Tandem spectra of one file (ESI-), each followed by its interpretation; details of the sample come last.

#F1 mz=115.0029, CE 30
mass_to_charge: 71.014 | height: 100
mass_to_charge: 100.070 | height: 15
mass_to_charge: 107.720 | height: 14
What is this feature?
Neutral losses: CO2 to 71.014. Tentative composition C4H3O4-. Estimated probability 0.80. Elutes at 106 s.
Chance of each structure for C4H4O4 [M-H]-: Fumaric acid, O=C(O)C=CC(=O)O 16% | none of these 84%

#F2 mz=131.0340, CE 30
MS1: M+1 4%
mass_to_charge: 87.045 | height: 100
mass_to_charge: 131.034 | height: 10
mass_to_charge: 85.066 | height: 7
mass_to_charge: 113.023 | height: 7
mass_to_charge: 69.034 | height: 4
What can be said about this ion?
Neutral losses: CO2 to 87.045. Fragments: 113.023 C5H5O3-, 87.045 C4H7O2-. Tentatively Glutaric acid, O=C(O)CCCC(=O)O (C5H8O4, [M-H]-). Estimated probability 0.65. Elutes at 107 s.
Chance of each structure for C5H8O4 [M-H]-: Glutaric acid, O=C(O)CCCC(=O)O 65% | Methylsuccinic acid, CC(CC(=O)O)C(=O)O 4% | 2-hydroxy-2-methyl-3-oxobutanoic acid, CC(=O)C(C)(O)C(=O)O 3% | none of these 28%

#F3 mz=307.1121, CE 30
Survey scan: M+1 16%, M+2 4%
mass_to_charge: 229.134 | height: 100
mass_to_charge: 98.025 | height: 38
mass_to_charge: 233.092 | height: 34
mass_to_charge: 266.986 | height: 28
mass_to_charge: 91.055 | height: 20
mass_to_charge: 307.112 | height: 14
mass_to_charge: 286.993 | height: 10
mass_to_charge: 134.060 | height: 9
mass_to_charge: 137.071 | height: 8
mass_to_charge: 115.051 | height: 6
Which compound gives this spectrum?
[M-H]- of C15H20N2O3S, probably benzylpenilloic acid, CC1(C)SC(CNC(=O)Cc2ccccc2)NC1C(=O)O. Likely class: Carboxylic acids and derivatives. Estimated probability 0.75. Elutes at 107 s.
Chance of each structure for C15H20N2O3S [M-H]-: benzylpenilloic acid, CC1(C)SC(CNC(=O)Cc2ccccc2)NC1C(=O)O 75% | none of these 25%

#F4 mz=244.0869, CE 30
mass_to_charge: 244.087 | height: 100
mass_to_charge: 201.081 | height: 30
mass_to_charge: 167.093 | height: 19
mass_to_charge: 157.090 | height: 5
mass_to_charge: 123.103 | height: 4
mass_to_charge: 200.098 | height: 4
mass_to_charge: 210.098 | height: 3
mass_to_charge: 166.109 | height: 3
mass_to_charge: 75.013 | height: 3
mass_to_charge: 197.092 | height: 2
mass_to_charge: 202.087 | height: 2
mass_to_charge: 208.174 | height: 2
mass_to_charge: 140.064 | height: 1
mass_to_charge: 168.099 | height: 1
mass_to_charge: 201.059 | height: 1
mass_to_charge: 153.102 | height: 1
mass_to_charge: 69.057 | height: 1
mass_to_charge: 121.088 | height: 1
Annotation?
Neutral losses: HNCO to 201.081, CO2 to 200.098. Formula: undetermined. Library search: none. Elutes at 107 s.

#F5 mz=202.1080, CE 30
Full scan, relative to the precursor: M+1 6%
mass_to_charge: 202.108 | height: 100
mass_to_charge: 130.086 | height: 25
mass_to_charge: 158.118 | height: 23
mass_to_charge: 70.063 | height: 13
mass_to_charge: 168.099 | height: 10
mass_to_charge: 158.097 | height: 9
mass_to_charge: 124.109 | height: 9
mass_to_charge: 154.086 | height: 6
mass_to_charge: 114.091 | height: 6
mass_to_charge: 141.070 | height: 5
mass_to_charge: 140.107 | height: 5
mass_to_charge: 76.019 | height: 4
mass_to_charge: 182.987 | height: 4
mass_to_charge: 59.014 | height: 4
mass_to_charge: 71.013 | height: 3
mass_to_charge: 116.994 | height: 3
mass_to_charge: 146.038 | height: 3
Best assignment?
Neutral losses: CO2 to 158.118. Likely formula C9H17NO4 ([M-H]-, ion C9H16NO4-). Likely class: Carboxylic acids and derivatives. This scan alone may not settle the call. Estimated probability 0.85. Elutes at 107 s.

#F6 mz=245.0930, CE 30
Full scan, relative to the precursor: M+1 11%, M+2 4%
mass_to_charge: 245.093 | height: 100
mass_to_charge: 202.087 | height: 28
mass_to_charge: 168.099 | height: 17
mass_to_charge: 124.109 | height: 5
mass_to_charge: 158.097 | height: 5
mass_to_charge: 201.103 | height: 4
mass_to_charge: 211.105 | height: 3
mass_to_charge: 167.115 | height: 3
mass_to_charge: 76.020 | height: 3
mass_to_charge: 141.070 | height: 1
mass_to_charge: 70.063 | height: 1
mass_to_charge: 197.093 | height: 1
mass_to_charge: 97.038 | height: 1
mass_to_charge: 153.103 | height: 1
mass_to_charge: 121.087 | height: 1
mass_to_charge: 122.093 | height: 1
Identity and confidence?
Neutral losses: HNCO to 202.087, CO2 to 201.103. Assigned ions: 202.087 C12H12NO2-, 201.103 C12H13N2O-, 158.097 C11H12N-, 141.070 C11H9-. Likely formula C13H14N2O3 ([M-H]-, ion C13H13N2O3-). Estimated probability 0.82. Elutes at 107 s.

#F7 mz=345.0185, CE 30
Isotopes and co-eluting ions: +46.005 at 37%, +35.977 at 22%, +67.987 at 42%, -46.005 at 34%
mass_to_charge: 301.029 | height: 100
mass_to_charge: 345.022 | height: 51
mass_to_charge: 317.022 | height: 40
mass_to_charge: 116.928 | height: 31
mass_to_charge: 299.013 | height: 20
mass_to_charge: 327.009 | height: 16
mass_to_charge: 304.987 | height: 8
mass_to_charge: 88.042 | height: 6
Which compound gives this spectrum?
Neutral losses: H2O to 327.009, CO to 317.022, CO2 to 301.029, CH2O2 to 299.013. Formula: undetermined. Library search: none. Elutes at 108 s.

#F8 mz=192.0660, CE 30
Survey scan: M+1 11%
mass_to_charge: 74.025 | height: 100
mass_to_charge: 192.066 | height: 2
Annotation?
Composition C10H10NO3-; not identified further. This scan alone may not settle the call. Estimated probability 0.97. Elutes at 108 s.

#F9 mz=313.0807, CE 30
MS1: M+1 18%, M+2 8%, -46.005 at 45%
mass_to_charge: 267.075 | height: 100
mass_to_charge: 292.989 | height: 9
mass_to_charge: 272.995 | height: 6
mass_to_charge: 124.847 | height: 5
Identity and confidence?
Neutral losses: CH2O2 to 267.075. Tentative composition C14H14N2NaO5-. This ion alone may not settle the call. Estimated probability 0.84. Elutes at 109 s.

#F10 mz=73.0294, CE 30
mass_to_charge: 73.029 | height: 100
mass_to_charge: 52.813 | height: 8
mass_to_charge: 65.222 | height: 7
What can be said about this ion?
Composition C3H5O2-; not identified further. Possibly formed in the source. Elutes at 114 s.

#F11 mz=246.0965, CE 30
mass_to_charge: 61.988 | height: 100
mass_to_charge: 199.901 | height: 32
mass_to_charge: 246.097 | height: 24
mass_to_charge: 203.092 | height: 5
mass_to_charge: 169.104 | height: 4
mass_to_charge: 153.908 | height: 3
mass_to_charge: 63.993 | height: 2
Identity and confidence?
Tentative composition C13H13N2O3-. The selected precursor is its M+1 isotope peak. Estimated probability 0.86. The spectrum may be mixed. Elutes at 114 s.

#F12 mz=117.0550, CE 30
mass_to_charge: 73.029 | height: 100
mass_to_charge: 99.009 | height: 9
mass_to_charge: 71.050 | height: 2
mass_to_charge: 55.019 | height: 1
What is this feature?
Tentative composition C5H9O3-. Estimated probability 0.81. The spectrum may be mixed. Elutes at 115 s.

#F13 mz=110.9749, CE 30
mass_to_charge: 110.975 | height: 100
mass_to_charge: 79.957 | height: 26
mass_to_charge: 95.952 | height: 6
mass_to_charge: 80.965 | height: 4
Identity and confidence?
Likely inorganic or metal-containing ion. Estimated probability 0.80. Elutes at 116 s.

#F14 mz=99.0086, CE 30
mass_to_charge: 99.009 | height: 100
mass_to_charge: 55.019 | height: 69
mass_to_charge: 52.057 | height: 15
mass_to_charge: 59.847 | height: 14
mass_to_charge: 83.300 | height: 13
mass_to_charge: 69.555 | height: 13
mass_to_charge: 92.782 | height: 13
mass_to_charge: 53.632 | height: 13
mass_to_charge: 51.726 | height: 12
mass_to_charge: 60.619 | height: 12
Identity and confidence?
Neutral losses: CO2 to 55.019. Composition C4H3O3-; not identified further. This scan alone may not settle the call. Elutes at 117 s.

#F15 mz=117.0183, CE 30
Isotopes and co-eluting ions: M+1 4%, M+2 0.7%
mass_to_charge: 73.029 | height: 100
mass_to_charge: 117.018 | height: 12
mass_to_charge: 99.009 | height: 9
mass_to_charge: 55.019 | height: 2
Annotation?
Neutral losses: CO2 to 73.029. [M-H]- of C4H6O4, probably Succinic acid, O=C(O)CCC(=O)O. Estimated probability 0.88. Elutes at 117 s.
Chance of each structure for C4H6O4 [M-H]-: Succinic acid, O=C(O)CCC(=O)O 88% | none of these 12%

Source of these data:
Acquired on: Thermo Q Exactive HF hybrid Orbitrap
Run type: pooled QC
Run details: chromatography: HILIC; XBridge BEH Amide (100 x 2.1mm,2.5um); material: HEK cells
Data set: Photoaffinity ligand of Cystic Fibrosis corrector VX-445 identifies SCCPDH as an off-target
